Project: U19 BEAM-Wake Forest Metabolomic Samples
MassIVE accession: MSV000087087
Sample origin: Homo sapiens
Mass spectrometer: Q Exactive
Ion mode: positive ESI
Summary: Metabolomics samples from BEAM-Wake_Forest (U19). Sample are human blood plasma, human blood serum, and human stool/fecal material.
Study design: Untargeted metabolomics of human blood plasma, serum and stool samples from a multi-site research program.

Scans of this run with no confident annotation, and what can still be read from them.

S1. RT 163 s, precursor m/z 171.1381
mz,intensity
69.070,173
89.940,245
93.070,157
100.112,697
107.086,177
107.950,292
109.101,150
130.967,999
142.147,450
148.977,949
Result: C10H19O2+; most likely C10H18O2 as [M+H]+. No structure assigned. Much of the strong signal is not assigned to this ion.

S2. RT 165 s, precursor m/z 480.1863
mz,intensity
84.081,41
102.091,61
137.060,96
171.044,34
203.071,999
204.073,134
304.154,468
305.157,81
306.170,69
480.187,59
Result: Precursor loses C6H8O6 to 304.154. Small ions: 137.060 C8H9O2+, 102.091 C5H12NO+.

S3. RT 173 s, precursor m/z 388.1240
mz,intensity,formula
133.065,108,C9H9O+
141.019,83,C6H5O4+
163.039,551,C9H7O3+
177.091,999,C11H13O2+
178.095,100,
195.065,182,C10H11O4+
195.102,65,C11H15O3+
201.091,56,C13H13O2+
291.973,53,
345.984,52,
Result: C16H22NO10+; most likely C16H18O10 as [M+NH4]+. No structure assigned.

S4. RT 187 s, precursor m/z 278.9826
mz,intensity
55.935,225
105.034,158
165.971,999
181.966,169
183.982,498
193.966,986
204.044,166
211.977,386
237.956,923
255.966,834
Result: Reads as inorganic or metal-containing ion.

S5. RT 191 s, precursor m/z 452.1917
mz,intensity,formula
86.096,109,C5H12N+
123.044,58,C7H7O2+
141.019,33,
276.159,999,C16H22NO3+
277.163,175,
Result: C22H30NO9+; most likely C22H29NO9 as [M+H]+. No structure assigned. Class: Organooxygen compounds.

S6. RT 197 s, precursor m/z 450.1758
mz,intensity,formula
89.060,173,C4H9O2+
137.060,378,C8H9O2+
147.044,176,C9H7O2+
165.055,442,C9H9O3+
189.055,466,C11H9O3+
203.071,203,C12H11O3+
274.144,999,C16H20NO3+
275.091,303,C15H15O5+
275.147,165,
276.160,258,C16H22NO3+
Result: Ion formula probably C22H28NO9+.
Candidates for C22H27NO9 [M+H]+, with the chance of each: CN1CCC23C=CC(O)CC2Oc2c(OC4OC(C(=O)O)C(O)C(O)C4O)ccc(c23)C1: 8%; O=C(O)C1OC(Oc2ccc3c4c2OC2C(O)CCC5C(C3)NCCC452)C(O)C(O)C1O: 6%; O=C(O)C1OC(Oc2cc(C=CC=CC(=O)N3CCCCC3)ccc2O)C(O)C(O)C1O: 4%; none of these: 82%

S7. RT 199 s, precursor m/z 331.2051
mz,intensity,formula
191.082,222,
210.185,999,C13H24NO+
211.189,174,
251.146,112,C15H23OS+
268.173,252,C15H26NOS+
286.183,137,C15H28NO2S+
287.139,147,
314.178,200,C16H28NO3S+
315.133,134,
331.205,464,precursor
Result: The ion is C16H31N2O3S+. A better scan would help confirm this.

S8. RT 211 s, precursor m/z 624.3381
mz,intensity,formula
76.040,394,C2H6NO2+
81.070,277,C6H9+
158.081,192,C7H12NO3+
159.117,243,C12H15+
209.133,211,C16H17+
232.985,229,
319.241,299,C24H31+
337.252,639,C24H33O+
412.285,999,C26H38NO3+
413.288,201,
Result: [M+H-H2O]+ of C32H51NO12; a weak lead is CC(CCC(=O)NCC(=O)O)C1CCC2C3C(O)CC4CC(OC5OC(C(=O)O)C(O)C(O)C5O)CCC4(C)C3CC(O)C12C or something close to it. Class: Steroids and steroid derivatives.
Candidates for C32H51NO12 [M+H-H2O]+, with the chance of each: CC(CCC(=O)NCC(=O)O)C1CCC2C3C(O)CC4CC(OC5OC(C(=O)O)C(O)C(O)C5O)CCC4(C)C3CC(O)C12C: 12%; CC(CCC(=O)NCC(=O)O)C1CCC2C3C(O)CC4CC(O)CCC4(C)C3CC(OC3OC(C(=O)O)C(O)C(O)C3O)C12C (in silico): 6%; CC(CCC(=O)NCC(=O)O)C1CCC2C3CCC4CC(OC5OC(C(=O)O)C(O)C(O)C5O)CC(O)C4(C)C3CC(O)C12C: 5%; none of these: 77%

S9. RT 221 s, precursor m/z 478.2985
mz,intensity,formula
86.096,351,C5H12N+
112.076,112,C6H10NO+
123.044,131,C7H7O2+
302.175,999,C18H24NO3+
303.179,229,
304.191,924,C18H26NO3+
380.331,944,C27H42N+
381.335,275,
398.341,334,C27H44NO+
478.299,468,precursor
Result: Ion formula probably C27H44NO4S+.

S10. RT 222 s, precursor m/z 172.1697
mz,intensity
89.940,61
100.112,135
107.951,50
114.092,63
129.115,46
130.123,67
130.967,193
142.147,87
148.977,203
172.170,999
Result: The ion is C10H22NO+. A better scan would help confirm this.

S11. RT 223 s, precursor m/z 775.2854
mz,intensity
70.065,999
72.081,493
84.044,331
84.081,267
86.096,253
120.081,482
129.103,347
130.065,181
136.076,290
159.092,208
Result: Small ions: 159.092 C10H11N2+, 136.076 C8H10NO+, 130.065 C9H8N+, 129.103 C6H13N2O+, 120.081 C8H10N+, 86.096 C5H12N+, 84.081 C5H10N+, 84.044 C4H6NO+, 72.081 C4H10N+, 70.065 C4H8N+.

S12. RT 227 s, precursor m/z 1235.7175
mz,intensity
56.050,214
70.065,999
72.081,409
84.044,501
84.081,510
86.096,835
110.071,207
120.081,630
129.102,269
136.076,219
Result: Small ions: 136.076 C8H10NO+, 129.102 C6H13N2O+, 120.081 C8H10N+, 110.071 C5H8N3+, 86.096 C5H12N+, 84.081 C5H10N+, 84.044 C4H6NO+, 72.081 C4H10N+, 70.065 C4H8N+, 56.050 C3H6N+.

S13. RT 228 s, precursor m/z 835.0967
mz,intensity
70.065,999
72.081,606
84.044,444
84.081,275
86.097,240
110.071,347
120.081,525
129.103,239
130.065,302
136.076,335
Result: Small ions: 136.076 C8H10NO+, 130.065 C9H8N+, 129.103 C6H13N2O+, 120.081 C8H10N+, 110.071 C5H8N3+, 86.097 C5H12N+, 84.081 C5H10N+, 84.044 C4H6NO+, 72.081 C4H10N+, 70.065 C4H8N+.

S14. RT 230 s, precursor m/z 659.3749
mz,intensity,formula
70.065,999,C4H8N+
72.081,574,C4H10N+
76.040,531,C2H6NO2+
84.081,356,C5H10N+
86.096,850,C5H12N+
110.071,714,
120.081,515,C8H10N+
337.252,392,C24H33O+
412.285,435,
430.295,652,C26H40NO4+
Result: Ion formula probably C32H55N2O12+.
Candidates for C32H51NO12 [M+NH4]+, with the chance of each: CC(CCC(=O)NCC(=O)O)C1CCC2C3C(O)CC4CC(OC5OC(C(=O)O)C(O)C(O)C5O)CCC4(C)C3CC(O)C12C: 28%; CC(CCC(=O)NCC(=O)O)C1CCC2C3CCC4CC(OC5OC(C(=O)O)C(O)C(O)C5O)CC(O)C4(C)C3CC(O)C12C: 4%; none of these: 68%

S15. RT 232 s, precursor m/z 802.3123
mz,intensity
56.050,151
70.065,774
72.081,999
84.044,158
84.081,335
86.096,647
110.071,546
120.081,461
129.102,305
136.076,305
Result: Small ions: 136.076 C8H10NO+, 129.102 C6H13N2O+, 120.081 C8H10N+, 110.071 C5H8N3+, 86.096 C5H12N+, 84.081 C5H10N+, 84.044 C4H6NO+, 72.081 C4H10N+, 70.065 C4H8N+, 56.050 C3H6N+.

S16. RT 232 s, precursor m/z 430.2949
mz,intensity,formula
76.040,999,C2H6NO2+
81.070,243,C6H9+
90.977,529,
133.102,193,C10H13+
158.964,281,
159.117,257,C12H15+
213.164,184,C16H21+
226.952,267,
319.242,240,C24H31+
337.253,271,C24H33O+
Result: [M+H-2H2O]+ of C26H43NO6; a weak lead is glycocholic acid, CC(CCC(=O)NCC(=O)O)C1CCC2C3C(O)CC4CC(O)CCC4(C)C3CC(O)C12C or something close to it. Another ion of the same compound would help confirm this.

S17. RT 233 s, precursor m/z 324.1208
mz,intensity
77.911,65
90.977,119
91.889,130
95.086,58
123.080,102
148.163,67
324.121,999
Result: Ion formula probably C17H19NNaO4+.

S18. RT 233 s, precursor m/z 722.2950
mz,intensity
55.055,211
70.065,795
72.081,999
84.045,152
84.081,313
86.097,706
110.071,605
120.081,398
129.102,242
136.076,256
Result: Small ions: 136.076 C8H10NO+, 129.102 C6H13N2O+, 120.081 C8H10N+, 110.071 C5H8N3+, 86.097 C5H12N+, 84.081 C5H10N+, 84.045 C4H6NO+, 72.081 C4H10N+, 70.065 C4H8N+, 55.055 C4H7+.

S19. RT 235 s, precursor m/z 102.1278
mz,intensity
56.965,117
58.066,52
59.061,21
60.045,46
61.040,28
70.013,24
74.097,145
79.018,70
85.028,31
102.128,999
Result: C6H16N+; most likely C6H15N as [M+H]+. No structure assigned.

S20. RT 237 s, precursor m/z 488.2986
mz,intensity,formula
69.070,185,C5H9+
84.081,112,C5H10N+
86.096,122,C5H12N+
112.076,999,C6H10NO+
164.107,137,C10H14NO+
169.065,217,C12H9O+
197.060,140,C13H9O2+
229.086,716,C14H13O3+
314.175,678,
488.299,209,precursor
Result: [M+Na]+ of C26H43NO6; a weak lead is glycocholic acid, CC(CCC(=O)NCC(=O)O)C1CCC2C3C(O)CC4CC(O)CCC4(C)C3CC(O)C12C or something close to it. Class: Steroids and steroid derivatives. A better scan would help confirm this.
Candidates for C26H43NO6 [M+Na]+, with the chance of each: glycocholic acid, CC(CCC(=O)NCC(=O)O)C1CCC2C3C(O)CC4CC(O)CCC4(C)C3CC(O)C12C: 20%; CC(CCC(=O)NCC(=O)O)C1CCC2C3(O)CCC4CC(O)CCC4(C)C3CC(O)C12C: 11%; CC(CCC(=O)NCC(=O)O)C1CCC2C3CC(O)C4CC(O)CCC4(C)C3CC(O)C12C: 11%; none of these: 58%

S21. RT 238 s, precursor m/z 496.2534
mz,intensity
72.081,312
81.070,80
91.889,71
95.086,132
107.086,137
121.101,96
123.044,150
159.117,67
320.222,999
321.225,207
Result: Precursor loses C6H8O6 to 320.222. Small ions: 159.117 C12H15+, 123.044 C7H7O2+, 121.101 C9H13+, 107.086 C8H11+, 95.086 C7H11+, 81.070 C6H9+, 72.081 C4H10N+. Ranked ion formulas (unconfirmed): C25H38NO9+ (82% of fragment height).

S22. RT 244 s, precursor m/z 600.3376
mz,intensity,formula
95.086,178,C7H11+
157.101,288,C12H13+
159.117,246,C12H15+
199.148,185,C15H19+
335.237,577,
353.247,999,
354.251,230,
371.258,508,C24H35O3+
389.269,689,C24H37O4+
390.271,237,
Result: C30H50NO11+; most likely C30H46O11 as [M+NH4]+. No structure assigned. Class: Steroids and steroid derivatives.

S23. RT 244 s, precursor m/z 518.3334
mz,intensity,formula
81.070,523,C6H9+
93.070,449,C7H9+
95.085,415,C7H11+
107.086,617,C8H11+
109.101,999,C8H13+
121.101,470,C9H13+
127.112,434,C8H15O+
135.117,393,C10H15+
149.133,713,C11H17+
203.180,447,C15H23+
Result: Ion formula probably C26H48NO9+.

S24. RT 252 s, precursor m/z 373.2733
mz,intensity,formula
90.977,290,
91.888,98,
91.890,71,
135.081,140,C9H11O+
159.117,63,C12H15+
163.112,999,C11H15O+
164.115,71,
227.070,61,
328.244,56,
355.263,122,C24H35O2+
Result: Ion formula probably C24H37O3+.

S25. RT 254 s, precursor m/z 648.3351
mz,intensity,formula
91.890,287,
163.000,106,C6H4NaO4+
217.032,77,C6H10NaO7+
269.999,72,
365.030,74,
472.303,999,C26H43NNaO5+
473.307,242,
474.309,71,
555.220,85,
648.335,163,precursor
Result: C32H51NNaO11+; most likely C32H51NO11 as [M+Na]+. No structure assigned.
Candidates for C32H51NO11 [M+Na]+, with the chance of each: Glycochenodeoxycholic acid 3-glucuronide, CC(CCC(=O)NCC(=O)O)C1CCC2C3C(O)CC4CC(OC5OC(C(=O)O)C(O)C(O)C5O)CCC4(C)C3CCC12C: 22%; CC(CCC(=O)NCC(=O)O)C1CCC2C3CCC4CC(OC5OC(C(=O)O)C(O)C(O)C5O)CCC4(C)C3CC(O)C12C (in silico): 8%; none of these: 70%

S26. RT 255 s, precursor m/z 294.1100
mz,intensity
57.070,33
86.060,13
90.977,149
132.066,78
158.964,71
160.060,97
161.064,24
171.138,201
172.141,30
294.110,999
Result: The ion is C16H17NNaO3+. Another ion of the same compound would help confirm this.

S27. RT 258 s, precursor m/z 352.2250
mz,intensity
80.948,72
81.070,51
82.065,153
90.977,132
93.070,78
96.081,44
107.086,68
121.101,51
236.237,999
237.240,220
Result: The ion is C16H35NO5P+. Much of the strong signal is not assigned to this ion.

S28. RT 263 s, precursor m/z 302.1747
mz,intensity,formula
67.055,249,C5H7+
69.070,208,C5H9+
81.070,506,C6H9+
83.086,248,C6H11+
95.086,609,C7H11+
109.101,615,C8H13+
133.101,273,C10H13+
165.164,999,C12H21+
189.164,715,C14H21+
207.175,369,
Result: The ion is C18H24NO3+. A better scan would help confirm this.

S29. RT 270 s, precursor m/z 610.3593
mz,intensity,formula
76.040,541,C2H6NO2+
81.070,91,C6H9+
91.889,93,
121.102,123,C9H13+
135.117,124,C10H15+
141.019,91,C6H5O4+
323.274,272,C24H35+
341.285,285,C24H37O+
416.316,999,C26H42NO3+
417.320,222,
Result: [M+H]+ of C32H51NO10; a weak lead is CC(CCC(=O)NCC(=O)O)C1CCC2C3CCC4CC(OC5OC(C(=O)O)C(O)C(O)C5O)CCC4(C)C3CCC12C or something close to it. Class: Steroids and steroid derivatives.
Candidates for C32H51NO10 [M+H]+, with the chance of each: CC(CCC(=O)NCC(=O)O)C1CCC2C3CCC4CC(OC5OC(C(=O)O)C(O)C(O)C5O)CCC4(C)C3CCC12C: 33%; CC(CCC(=O)NCC(=O)O)C1CCC2C3CCC4CC(OC(=O)C(O)C(O)C(O)C(O)C=O)CCC4(C)C3CCC12C (in silico): 4%; none of these: 63%

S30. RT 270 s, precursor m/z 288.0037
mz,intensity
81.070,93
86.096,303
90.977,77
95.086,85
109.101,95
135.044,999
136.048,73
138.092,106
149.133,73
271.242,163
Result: Small ions: 86.096 C5H12N+, 81.070 C6H9+.
